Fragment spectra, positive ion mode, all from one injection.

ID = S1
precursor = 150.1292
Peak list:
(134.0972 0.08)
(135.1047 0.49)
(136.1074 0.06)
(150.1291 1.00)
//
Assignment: Tentative composition C10H16N+. (p = 0.90). Retention 8.5 min.
Peaks: 150.1291: C10H16N+ (precursor) | 134.0972: C9H12N+ (loss of CH4)

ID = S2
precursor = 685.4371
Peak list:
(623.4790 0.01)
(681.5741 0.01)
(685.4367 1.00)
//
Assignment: Ion formula C42H63NaO4P+; adduct and structure open. This ion alone may not settle the call. Retention 7.6 min.

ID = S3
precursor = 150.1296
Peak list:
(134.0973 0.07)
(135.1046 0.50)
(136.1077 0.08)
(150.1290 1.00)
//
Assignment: Tentative composition C10H16N+. A better scan would help confirm this. (p = 0.50). Retention 6.7 min.
Peaks: 150.1290: C10H16N+ (precursor) | 134.0973: C9H12N+ (loss of CH4)

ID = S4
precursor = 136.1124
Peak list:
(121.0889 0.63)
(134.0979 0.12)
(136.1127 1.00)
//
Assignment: Tentative composition C9H14N+. A better scan would help confirm this. (p = 0.90). Retention 7.7 min.

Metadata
Listed for the study as a whole: unidentified soil organisms, unidentified plant colonizing microorganisms
MS platform: micrOTOF-Q II
Preparation in this study: Swabs soaked in ethyl acetate used to sample plant surfaces and soil; extracts analysed by LC-MS on a micrOTOF-Q II.
Extract: ethyl acetate
Dataset: Tomato Plant 3D Swabs with controls
